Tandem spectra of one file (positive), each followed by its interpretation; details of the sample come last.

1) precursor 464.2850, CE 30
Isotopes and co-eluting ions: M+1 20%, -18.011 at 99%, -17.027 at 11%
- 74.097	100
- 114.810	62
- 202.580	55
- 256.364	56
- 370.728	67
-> Tentative composition C22H42NO9+. Another ion of the same compound would help confirm this. Much of the strong signal is not assigned to this ion. RT = 7.7 min

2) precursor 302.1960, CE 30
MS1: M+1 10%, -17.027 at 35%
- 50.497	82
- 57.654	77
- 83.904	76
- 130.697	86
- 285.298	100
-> Tentative composition C15H28NO5+. A better scan would help confirm this. Much of the strong signal is not assigned to this ion. RT = 7.8 min

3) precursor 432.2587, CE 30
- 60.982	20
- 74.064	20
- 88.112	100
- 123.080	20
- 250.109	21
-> By mass alone: 123.080 C8H11O+, 88.112 C5H14N+. Formula: undetermined. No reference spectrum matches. The spectrum may be mixed. RT = 7.7 min

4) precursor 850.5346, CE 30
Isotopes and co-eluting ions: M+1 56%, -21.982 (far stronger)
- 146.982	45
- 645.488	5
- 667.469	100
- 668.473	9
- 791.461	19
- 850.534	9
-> Ion C48H78NNaO8P+, likely [M+Na]+ of C48H78NO8P; structure open. Class: Glycerophospholipids. Estimated probability 0.88. RT = 7.7 min.
Fragment ions: m/z 146.982 C2H5NaO4P+; m/z 645.488 C43H65O4+; m/z 791.461 C45H69NaO8P+ (C3H9N lost); m/z 850.534 precursor

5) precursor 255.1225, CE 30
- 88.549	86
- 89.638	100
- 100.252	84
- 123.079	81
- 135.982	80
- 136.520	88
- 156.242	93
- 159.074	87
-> Tentative composition C13H19O5+. A better scan would help confirm this. Much of the strong signal is not assigned to this ion. The spectrum may be mixed. RT = 7.7 min

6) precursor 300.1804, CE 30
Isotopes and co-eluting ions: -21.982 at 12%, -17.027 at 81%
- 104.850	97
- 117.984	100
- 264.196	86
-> Tentative composition C15H26NO5+. A better scan would help confirm this. Much of the strong signal is not assigned to this ion. RT = 7.7 min

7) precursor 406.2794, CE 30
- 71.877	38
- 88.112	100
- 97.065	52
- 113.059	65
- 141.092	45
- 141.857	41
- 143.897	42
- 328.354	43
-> Tentative composition C20H40NO7+. Another ion of the same compound would help confirm this. Estimated probability 0.54. The spectrum may be mixed. RT = 7.7 min.
Fragment ions: m/z 88.112 C5H14N+; m/z 97.065 C6H9O+; m/z 113.059 C6H9O2+

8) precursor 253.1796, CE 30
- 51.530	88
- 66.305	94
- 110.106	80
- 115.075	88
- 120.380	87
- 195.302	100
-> Tentative composition C15H25O3+. A better scan would help confirm this. Much of the strong signal is not assigned to this ion. The spectrum may be mixed. RT = 7.7 min

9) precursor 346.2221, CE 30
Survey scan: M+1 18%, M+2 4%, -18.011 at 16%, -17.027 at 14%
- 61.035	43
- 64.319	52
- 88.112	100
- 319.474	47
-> Tentative composition C17H32NO6+. A better scan would help confirm this. Much of the strong signal is not assigned to this ion. RT = 7.8 min

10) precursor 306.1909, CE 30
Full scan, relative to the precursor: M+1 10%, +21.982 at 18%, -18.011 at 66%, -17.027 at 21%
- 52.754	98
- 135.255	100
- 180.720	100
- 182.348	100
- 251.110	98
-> Tentative composition C14H28NO6+. A better scan would help confirm this. Much of the strong signal is not assigned to this ion. RT = 7.8 min

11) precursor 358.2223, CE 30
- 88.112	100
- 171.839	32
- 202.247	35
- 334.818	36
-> Tentative composition C18H32NO6+. Another ion of the same compound would help confirm this. Much of the strong signal is not assigned to this ion. The spectrum may be mixed. RT = 7.8 min

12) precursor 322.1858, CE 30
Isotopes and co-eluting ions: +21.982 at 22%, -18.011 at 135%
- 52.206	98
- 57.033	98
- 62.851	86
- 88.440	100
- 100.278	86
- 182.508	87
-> Tentative composition C14H28NO7+. A better scan would help confirm this. Much of the strong signal is not assigned to this ion. RT = 7.7 min

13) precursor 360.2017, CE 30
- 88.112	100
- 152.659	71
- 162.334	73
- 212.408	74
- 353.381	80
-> Tentative composition C17H30NO7+. Another ion of the same compound would help confirm this. Much of the strong signal is not assigned to this ion. The spectrum may be mixed. RT = 7.7 min

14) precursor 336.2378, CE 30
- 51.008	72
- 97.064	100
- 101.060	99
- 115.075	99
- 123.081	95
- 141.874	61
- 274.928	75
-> Tentative composition C16H34NO6+. Estimated probability 0.84. The spectrum may be mixed. RT = 7.7 min.
Fragment ions: m/z 51.008 H3O3+; m/z 97.064 C6H9O+; m/z 101.060 C5H9O2+; m/z 115.075 C6H11O2+; m/z 123.081 C8H11O+

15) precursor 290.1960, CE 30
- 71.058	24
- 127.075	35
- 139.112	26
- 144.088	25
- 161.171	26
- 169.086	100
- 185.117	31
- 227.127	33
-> Ion C14H28NO5+, likely [M+NH4]+ of C14H24O5; structure open. The spectrum may be mixed. RT = 7.8 min

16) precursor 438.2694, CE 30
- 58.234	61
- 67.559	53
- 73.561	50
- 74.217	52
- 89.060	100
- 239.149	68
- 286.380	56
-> Tentative composition C20H40NO9+. Another ion of the same compound would help confirm this. Much of the strong signal is not assigned to this ion. The spectrum may be mixed. RT = 7.7 min

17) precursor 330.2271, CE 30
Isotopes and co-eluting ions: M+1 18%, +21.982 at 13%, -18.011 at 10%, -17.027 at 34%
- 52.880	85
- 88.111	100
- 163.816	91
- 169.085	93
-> Tentative composition C17H32NO5+. Estimated probability 0.68. RT = 7.7 min.
Fragment ions: m/z 88.111 C5H14N+; m/z 169.085 C9H13O3+

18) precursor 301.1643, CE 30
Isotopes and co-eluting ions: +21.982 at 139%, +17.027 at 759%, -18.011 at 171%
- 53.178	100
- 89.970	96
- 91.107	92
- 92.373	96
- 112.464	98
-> Tentative composition C15H25O6+. Another ion of the same compound would help confirm this. Much of the strong signal is not assigned to this ion. RT = 7.7 min

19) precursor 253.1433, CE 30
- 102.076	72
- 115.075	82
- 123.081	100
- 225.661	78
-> Tentative composition C14H21O4+. Estimated probability 0.85. The spectrum may be mixed. RT = 7.7 min.
Fragment ions: m/z 115.075 C6H11O2+; m/z 123.081 C8H11O+

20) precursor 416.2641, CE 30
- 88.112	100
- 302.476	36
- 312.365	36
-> Tentative composition C21H38NO7+. Another ion of the same compound would help confirm this. Estimated probability 0.66. The spectrum may be mixed. RT = 7.7 min.
Fragment ions: m/z 88.112 C5H14N+

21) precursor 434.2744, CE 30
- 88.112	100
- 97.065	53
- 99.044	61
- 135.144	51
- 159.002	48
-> Tentative composition C21H40NO8+. A better scan would help confirm this. Estimated probability 0.74. The spectrum may be mixed. RT = 7.7 min.
Fragment ions: m/z 88.112 C5H14N+; m/z 97.065 C6H9O+; m/z 99.044 C5H7O2+

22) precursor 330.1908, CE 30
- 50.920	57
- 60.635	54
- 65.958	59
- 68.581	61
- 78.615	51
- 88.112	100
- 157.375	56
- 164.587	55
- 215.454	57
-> Tentative composition C16H28NO6+. A better scan would help confirm this. Much of the strong signal is not assigned to this ion. The spectrum may be mixed. RT = 7.7 min

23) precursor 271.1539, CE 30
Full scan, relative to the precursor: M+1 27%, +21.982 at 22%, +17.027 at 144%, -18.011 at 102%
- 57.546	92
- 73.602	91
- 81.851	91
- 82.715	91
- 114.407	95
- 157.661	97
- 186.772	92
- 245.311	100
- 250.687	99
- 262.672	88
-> Tentative composition C14H23O5+. Another ion of the same compound would help confirm this. Much of the strong signal is not assigned to this ion. RT = 7.7 min

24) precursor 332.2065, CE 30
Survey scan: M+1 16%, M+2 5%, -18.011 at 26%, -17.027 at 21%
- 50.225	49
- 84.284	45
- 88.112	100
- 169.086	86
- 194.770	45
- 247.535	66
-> Tentative composition C16H30NO6+. A better scan would help confirm this. Much of the strong signal is not assigned to this ion. RT = 7.7 min

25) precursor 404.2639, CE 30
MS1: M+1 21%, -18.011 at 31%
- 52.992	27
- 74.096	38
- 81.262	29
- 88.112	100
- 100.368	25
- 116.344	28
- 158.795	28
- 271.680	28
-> Tentative composition C20H38NO7+. A better scan would help confirm this. Much of the strong signal is not assigned to this ion. RT = 7.8 min

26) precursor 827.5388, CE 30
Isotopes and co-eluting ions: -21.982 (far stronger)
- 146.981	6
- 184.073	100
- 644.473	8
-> Ion formula C46H78NNaO8P+; adduct and structure open. Class: Glycerophospholipids. What was isolated is the M+1 isotope of that ion. Estimated probability 0.97. RT = 7.8 min

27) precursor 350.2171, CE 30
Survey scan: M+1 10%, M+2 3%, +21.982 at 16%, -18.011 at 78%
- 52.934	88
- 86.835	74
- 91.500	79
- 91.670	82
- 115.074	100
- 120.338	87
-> Tentative composition C16H32NO7+. Another ion of the same compound would help confirm this. Much of the strong signal is not assigned to this ion. RT = 7.8 min

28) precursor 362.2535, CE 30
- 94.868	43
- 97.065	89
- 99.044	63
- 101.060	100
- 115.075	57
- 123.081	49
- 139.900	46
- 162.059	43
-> Tentative composition C18H36NO6+. Estimated probability 0.59. The spectrum may be mixed. RT = 7.7 min.
Fragment ions: m/z 97.065 C6H9O+; m/z 99.044 C5H7O2+; m/z 101.060 C5H9O2+; m/z 115.075 C6H11O2+

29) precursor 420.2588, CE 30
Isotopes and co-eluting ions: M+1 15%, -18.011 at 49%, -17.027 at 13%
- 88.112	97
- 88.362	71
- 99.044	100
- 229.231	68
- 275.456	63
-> Tentative composition C20H38NO8+. A better scan would help confirm this. Much of the strong signal is not assigned to this ion. RT = 7.7 min

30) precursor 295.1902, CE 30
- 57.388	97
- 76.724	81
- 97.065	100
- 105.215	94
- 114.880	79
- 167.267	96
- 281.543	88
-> Tentative composition C17H27O4+. A better scan would help confirm this. Much of the strong signal is not assigned to this ion. The spectrum may be mixed. RT = 7.7 min

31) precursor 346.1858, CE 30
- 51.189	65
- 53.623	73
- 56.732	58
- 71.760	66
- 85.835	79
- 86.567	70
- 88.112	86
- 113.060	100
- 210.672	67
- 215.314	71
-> Tentative composition C16H28NO7+. Much of the strong signal is not assigned to this ion. The spectrum may be mixed. RT = 7.7 min

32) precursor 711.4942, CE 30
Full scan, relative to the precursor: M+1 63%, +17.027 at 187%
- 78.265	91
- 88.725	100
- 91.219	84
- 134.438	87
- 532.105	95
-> Tentative composition C42H67N2O7+. Another ion of the same compound would help confirm this. Much of the strong signal is not assigned to this ion. RT = 7.7 min

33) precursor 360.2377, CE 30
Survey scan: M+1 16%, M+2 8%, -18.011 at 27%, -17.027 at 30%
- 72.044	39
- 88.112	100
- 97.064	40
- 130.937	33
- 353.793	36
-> Tentative composition C18H34NO6+. Estimated probability 0.89. RT = 7.7 min.
Fragment ions: m/z 72.044 C3H6NO+; m/z 88.112 C5H14N+; m/z 97.064 C6H9O+
Structure candidates for C18H33NO6 [M+H]+, most likely first: OCC1NC(C(O)CCCCC2CCCC3(CCCO3)O2)C(O)C1O 0.18; OCC1NC(C(O)CCCC2CCCC3(CCCCO3)O2)C(O)C1O 0.06; none of these 0.76

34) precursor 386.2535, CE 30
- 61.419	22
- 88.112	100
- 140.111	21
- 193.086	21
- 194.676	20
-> Tentative composition C20H36NO6+. Estimated probability 0.61. The spectrum may be mixed. RT = 7.8 min.
Fragment ions: m/z 88.112 C5H14N+; m/z 193.086 C11H13O3+

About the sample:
Organism: Caenorhabditis elegans
Mass spectrometer: Thermo Orbitrap ID-X Tribrid
Material: whole worms (day 1 adults)
Method: positive mode lipidomics, C18
Time: day 1 adult
Genotype: osm-8(dr170) mutant
Medium: NGM plates with OP50, 51 mM NaCl
Sample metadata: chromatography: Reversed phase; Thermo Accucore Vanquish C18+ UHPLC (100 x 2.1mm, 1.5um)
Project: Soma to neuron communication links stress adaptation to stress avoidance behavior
